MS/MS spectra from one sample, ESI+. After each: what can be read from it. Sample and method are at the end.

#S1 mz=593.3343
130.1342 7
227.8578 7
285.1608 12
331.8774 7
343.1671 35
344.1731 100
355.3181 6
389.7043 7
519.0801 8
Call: Best ion formula, uncertain: C33H45N4O6+. Class: Tetrapyrroles and derivatives. Retention time: 195 s.
Chance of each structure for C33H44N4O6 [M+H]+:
  Urobilinogen, CCC1=C(C)C(Cc2[nH]c(Cc3[nH]c(CC4NC(=O)C(C)=C4CC)c(C)c3CCC(=O)O)c(CCC(=O)O)c2C)NC1=O (45%)
  CCC=C(C)C(Cc1[nH]c(C=C2N=C(CC3NC(=O)C(C)=C3CC)C(C)=C2CCC(=O)O)c(CCC(=O)O)c1C)NC=O (3%)
  other (52%)
Assigned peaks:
  m/z 344.1731 C19H24N2O4+•
  m/z 343.1671 C22H21N3O+•
  m/z 285.1608 C17H21N2O2+
  m/z 130.1342 C6H16N3+

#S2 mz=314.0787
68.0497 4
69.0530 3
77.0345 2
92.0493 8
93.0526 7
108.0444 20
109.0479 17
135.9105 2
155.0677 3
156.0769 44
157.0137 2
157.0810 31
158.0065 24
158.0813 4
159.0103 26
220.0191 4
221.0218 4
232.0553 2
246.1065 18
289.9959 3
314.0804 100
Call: By mass alone: 158.0813 C7H12NO3+, 157.0137 C6H5O5+, 156.0769 C6H10N3O2+, 108.0444 C6H6NO+, 92.0493 C6H6N+, 68.0497 C4H6N+. Retention time: 188 s.

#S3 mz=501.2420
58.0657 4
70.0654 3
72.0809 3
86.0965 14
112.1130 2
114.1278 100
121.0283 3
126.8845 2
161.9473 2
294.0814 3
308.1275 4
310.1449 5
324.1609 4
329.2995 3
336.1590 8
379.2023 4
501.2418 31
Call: [M+H]+ of C27H36N2O5S, probably CCCCNCCCOc1ccc(C(=O)c2c(CCCC)oc3ccc(NS(C)(=O)=O)cc23)cc1. Retention time: 246 s.
Chance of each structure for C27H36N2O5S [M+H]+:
  CCCCNCCCOc1ccc(C(=O)c2c(CCCC)oc3ccc(NS(C)(=O)=O)cc23)cc1 (73%)
  other (27%)
Assigned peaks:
  m/z 501.2418 C27H37N2O5S+ precursor
  m/z 379.2023 C23H27N2O3+ loss of C4H10O2S
  m/z 336.1590 C21H22NO3+ loss of C6H15NO2S
  m/z 324.1609 C20H22NO3+ loss of C7H15NO2S
  m/z 310.1449 C19H20NO3+ loss of C8H17NO2S
  m/z 114.1278 C7H16N+ (*CCCNCCCC)
  m/z 86.0965 C5H12N+ (*CNCCCC)

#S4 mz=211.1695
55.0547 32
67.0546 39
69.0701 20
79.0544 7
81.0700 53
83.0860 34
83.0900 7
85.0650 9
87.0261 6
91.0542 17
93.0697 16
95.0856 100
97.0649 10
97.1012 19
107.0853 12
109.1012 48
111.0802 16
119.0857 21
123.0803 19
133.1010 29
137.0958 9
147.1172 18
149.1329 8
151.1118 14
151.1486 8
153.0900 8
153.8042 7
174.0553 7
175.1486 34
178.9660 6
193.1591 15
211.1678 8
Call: Probably FA 13:1;O, C13H24O3, as [M+H-H2O]+. Retention time: 239 s.
Assigned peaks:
  m/z 211.1678 C13H23O2+ precursor
  m/z 193.1591 C13H21O+ loss of H2O
  m/z 175.1486 C13H19+ loss of 2 H2O
  m/z 151.1486 C11H19+ loss of C2H4O2
  m/z 151.1118 C10H15O+ loss of C3H8O
  m/z 149.1329 C11H17+ loss of C2H6O2
  m/z 147.1172 C11H15+ loss of C2H8O2
  m/z 137.0958 C9H13O+ loss of C4H10O
  m/z 133.1010 C10H13+ loss of C3H10O2
  m/z 123.0803 C8H11O+ loss of C5H12O
  m/z 111.0802 C7H11O+ loss of C6H12O
  m/z 109.1012 C8H13+ loss of C5H10O2
  m/z 107.0853 C8H11+ loss of C5H12O2
  m/z 97.1012 C7H13+ loss of C6H10O2
  m/z 97.0649 C6H9O+ loss of C7H14O
  m/z 95.0856 C7H11+ loss of C6H12O2
  m/z 93.0697 C7H9+ loss of C6H14O2
  m/z 91.0542 C7H7+ loss of C6H16O2
  m/z 85.0650 C5H9O+ loss of C8H14O
  m/z 83.0860 C6H11+ loss of C7H12O2
  m/z 81.0700 C6H9+ loss of C7H14O2
  m/z 79.0544 C6H7+ loss of C7H16O2
  m/z 69.0701 C5H9+ loss of C8H14O2
  m/z 67.0546 C5H7+ loss of C8H16O2
  m/z 55.0547 C4H7+ loss of C9H16O2

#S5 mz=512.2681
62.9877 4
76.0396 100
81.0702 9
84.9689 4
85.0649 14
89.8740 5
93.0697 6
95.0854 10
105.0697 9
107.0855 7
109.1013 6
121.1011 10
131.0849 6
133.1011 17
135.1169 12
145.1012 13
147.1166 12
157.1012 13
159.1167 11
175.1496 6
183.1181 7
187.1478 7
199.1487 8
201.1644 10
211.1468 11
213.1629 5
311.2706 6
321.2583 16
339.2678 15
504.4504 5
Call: Likely formula C26H41NO7S ([M+H]+, ion C26H42NO7S+). Retention time: 236 s.
Chance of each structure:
  CC(CCC(=O)NCC(=O)O)C1CCC2C3CC=C4CC(OS(=O)(=O)O)CCC4(C)C3CCC12C as [M+H]+ (27%)
  CC(CCC(=O)NCC(=O)O)C1CCC2C3C(O)CC4CC(OS(=O)(=O)O)CCC4(C)C3CCC12C as [M+H-H2O]+ (5%)
  other (68%)
Assigned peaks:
  m/z 339.2678 C24H35O+ loss of C2H7NO6S
  m/z 321.2583 C24H33+ loss of C2H9NO7S
  m/z 201.1644 C15H21+
  m/z 199.1487 C15H19+
  m/z 187.1478 C14H19+
  m/z 159.1167 C12H15+
  m/z 157.1012 C12H13+
  m/z 147.1166 C11H15+
  m/z 145.1012 C11H13+
  m/z 135.1169 C10H15+
  m/z 133.1011 C10H13+
  m/z 131.0849 C10H11+
  m/z 121.1011 C9H13+
  m/z 109.1013 C8H13+
  m/z 107.0855 C8H11+
  m/z 105.0697 C8H9+
  m/z 95.0854 C7H11+
  m/z 93.0697 C7H9+
  m/z 85.0649 C5H9O+
  m/z 81.0702 C6H9+
  m/z 76.0396 C2H6NO2+

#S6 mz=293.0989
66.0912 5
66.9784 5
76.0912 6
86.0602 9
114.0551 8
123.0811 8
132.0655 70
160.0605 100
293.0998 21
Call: [M+H]+ of C10H16N2O8, probably EDTA, O=C(O)CN(CCN(CC(=O)O)CC(=O)O)CC(=O)O. Retention time: 196 s.
Chance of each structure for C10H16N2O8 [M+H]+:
  EDTA, O=C(O)CN(CCN(CC(=O)O)CC(=O)O)CC(=O)O (89%)
  other (11%)
Assigned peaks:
  m/z 293.0998 C10H17N2O8+ precursor
  m/z 160.0605 C6H10NO4+ (*CCN(CC(=O)O)CC(=O)O)
  m/z 132.0655 C5H10NO3+ loss of C5H7NO5
  m/z 123.0811 C8H11O+ loss of C2H6N2O7
  m/z 114.0551 C5H8NO2+ loss of C5H9NO6
  m/z 86.0602 C4H8NO+

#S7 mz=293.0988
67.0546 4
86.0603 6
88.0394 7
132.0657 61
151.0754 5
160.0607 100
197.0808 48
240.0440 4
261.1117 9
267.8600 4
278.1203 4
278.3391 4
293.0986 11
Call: Tentatively EDTA, O=C(O)CN(CCN(CC(=O)O)CC(=O)O)CC(=O)O or a related isomer (C10H16N2O8, [M+H]+). Retention time: 171 s.
Chance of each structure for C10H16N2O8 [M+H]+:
  EDTA, O=C(O)CN(CCN(CC(=O)O)CC(=O)O)CC(=O)O (43%)
  O=CC(O)N(CCN(CC(=O)O)CC(=O)O)CC(=O)O (4%)
  CN(CCN(C)C(C(=O)O)C(=O)O)C(C(=O)O)C(=O)O (4%)
  C=COON(CCN(CC(=O)O)CC(=O)O)OOC=C (4%)
  other (45%)
Assigned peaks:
  m/z 293.0986 C10H17N2O8+ precursor
  m/z 160.0607 C6H10NO4+ loss of C4H7NO4
  m/z 151.0754 C9H11O2+ loss of CH6N2O6
  m/z 132.0657 C5H10NO3+ loss of C5H7NO5
  m/z 88.0394 C3H6NO2+
  m/z 86.0603 C4H8NO+

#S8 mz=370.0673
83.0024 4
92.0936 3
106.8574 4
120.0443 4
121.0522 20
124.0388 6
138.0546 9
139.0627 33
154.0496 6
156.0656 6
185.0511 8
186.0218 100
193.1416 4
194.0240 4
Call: Tentatively COc1c(CS(=O)c2nc3ccc(OC(F)F)cc3[nH]2)[nH]ccc1=O (C15H13F2N3O4S, [M+H]+). Class: Benzimidazoles. Retention time: 172 s.
Chance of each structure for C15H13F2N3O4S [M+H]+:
  COc1c(CS(=O)c2nc3ccc(OC(F)F)cc3[nH]2)[nH]ccc1=O (61%)
  COc1ccnc(CS(=O)c2nc3ccc(OC(F)F)cc3[nH]2)c1O (in silico) (4%)
  other (35%)
Assigned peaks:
  m/z 186.0218 C7H8NO3S+ loss of C8H6F2N2O
  m/z 185.0511 C11H6FN2+ loss of C4H8FNO4S
  m/z 139.0627 C7H9NO2+•
  m/z 138.0546 C7H8NO2+
  m/z 124.0388 C6H6NO2+
  m/z 121.0522 C7H7NO+•

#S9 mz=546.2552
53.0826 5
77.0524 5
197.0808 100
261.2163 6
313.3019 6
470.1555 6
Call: Best ion formula, uncertain: C25H40NO12+. Retention time: 206 s.
Chance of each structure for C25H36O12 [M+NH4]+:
  C=CC1C(OC2OC(CO)C(O)C(O)C2O)OC=C(C(=O)OC2CC3CC(=O)OCC3C2C)C1CCO (11%)
  other (89%)
Assigned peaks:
  m/z 197.0808 C10H13O4+

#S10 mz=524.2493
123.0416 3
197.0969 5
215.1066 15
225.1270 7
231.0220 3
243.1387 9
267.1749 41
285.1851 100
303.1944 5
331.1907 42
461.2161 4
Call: Likely formula C26H34O10 ([M+NH4]+, ion C26H38NO10+). Retention time: 243 s.
Assigned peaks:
  m/z 461.2161 C25H33O8+ loss of CH5NO2
  m/z 331.1907 C20H27O4+ loss of C6H11NO6
  m/z 303.1944 C19H27O3+
  m/z 285.1851 C19H25O2+
  m/z 267.1749 C19H23O+
  m/z 243.1387 C16H19O2+
  m/z 225.1270 C16H17O+
  m/z 215.1066 C14H15O2+
  m/z 197.0969 C14H13O+

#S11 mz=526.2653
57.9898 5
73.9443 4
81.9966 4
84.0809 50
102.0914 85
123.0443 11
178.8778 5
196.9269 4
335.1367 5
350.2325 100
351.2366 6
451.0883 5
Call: Mass differences fit C6H8O6 to 350.2325. Candidate ion formulas, none certain: C26H40NO10+ (score 0.72, explains 73%). Under C26H40NO10+: fragment formulas: 350.2325 C20H32NO4+, 123.0443 C7H7O2+. Retention time: 200 s.

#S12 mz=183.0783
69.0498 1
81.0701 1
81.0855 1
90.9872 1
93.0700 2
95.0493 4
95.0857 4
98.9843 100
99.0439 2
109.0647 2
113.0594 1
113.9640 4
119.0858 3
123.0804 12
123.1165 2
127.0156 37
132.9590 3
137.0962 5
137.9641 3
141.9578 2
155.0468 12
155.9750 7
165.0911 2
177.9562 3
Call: Tentatively Triethyl phosphate, CCOP(=O)(OCC)OCC or a related isomer (C6H15O4P, [M+H]+). A better scan would help confirm this. Retention time: 171 s.
Chance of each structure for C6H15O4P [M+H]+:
  Triethyl phosphate, CCOP(=O)(OCC)OCC (45%)
  other (55%)
Assigned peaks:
  m/z 155.0468 C4H12O4P+ loss of C2H4
  m/z 127.0156 C2H8O4P+ loss of C4H8
  m/z 98.9843 H4O4P+ loss of C6H12

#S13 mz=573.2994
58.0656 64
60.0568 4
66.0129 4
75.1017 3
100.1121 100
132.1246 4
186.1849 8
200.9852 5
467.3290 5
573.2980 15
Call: By mass alone: 100.1121 C6H14N+, 58.0656 C3H8N+. Retention time: 251 s.

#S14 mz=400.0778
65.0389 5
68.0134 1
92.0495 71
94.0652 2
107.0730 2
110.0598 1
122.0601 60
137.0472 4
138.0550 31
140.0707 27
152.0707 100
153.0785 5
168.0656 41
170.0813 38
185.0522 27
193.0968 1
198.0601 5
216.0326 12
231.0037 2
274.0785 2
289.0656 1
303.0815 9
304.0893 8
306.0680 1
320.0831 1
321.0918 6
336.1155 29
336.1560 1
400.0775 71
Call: [M+H]+ of C16H15F2N3O5S, probably COc1ccnc(CS(=O)(=O)c2nc3ccc(OC(F)F)cc3[nH]2)c1OC. Class: Benzimidazoles. Retention time: 201 s.
Chance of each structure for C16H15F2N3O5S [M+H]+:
  COc1ccnc(CS(=O)(=O)c2nc3ccc(OC(F)F)cc3[nH]2)c1OC (81%)
  other (19%)
Assigned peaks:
  m/z 400.0775 C16H16F2N3O5S+ precursor
  m/z 336.1155 C16H16F2N3O3+ loss of O2S
  m/z 304.0893 C15H12F2N3O2+ loss of CH4O3S
  m/z 216.0326 C8H10NO4S+ (*S(=O)(=O)Cc1nccc(OC)c1OC)
  m/z 185.0522 C8H7F2N2O+ (*c1nc2ccc(OC(F)F)cc2[nH]1)
  m/z 152.0707 C8H10NO2+ (*Cc1nccc(OC)c1OC)
  m/z 140.0707 C7H10NO2+ (*c1nccc(OC)c1OC)
  m/z 138.0550 C7H8NO2+ (*c1nccc(OC)c1OC)
  m/z 122.0601 C7H8NO+
  m/z 92.0495 C6H6N+

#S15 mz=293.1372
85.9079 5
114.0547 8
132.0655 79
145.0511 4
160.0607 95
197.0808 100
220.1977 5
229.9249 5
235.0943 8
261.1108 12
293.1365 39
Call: Mass differences fit CH4O to 261.1108. By mass alone: 132.0655 C5H10NO3+, 114.0547 C5H8NO2+. Retention time: 171 s.

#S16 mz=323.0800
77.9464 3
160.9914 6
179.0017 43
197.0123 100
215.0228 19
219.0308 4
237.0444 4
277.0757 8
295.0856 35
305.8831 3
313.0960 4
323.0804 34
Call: Likely metal adduct ion. Retention time: 221 s.

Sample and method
Source: Homo sapiens
Acquired on: Q Exactive
Study design: Untargeted LC-MS/MS profiling of plasma from patients with osteoarthritis. The runs are individual patient samples together with pooled QC and blanks, with no comparison groups.
This injection: material: plasma; clinical group: osteoarthritis
Study: 05122022 Osteoarthritis plasma
Tags: plasma, arthritis
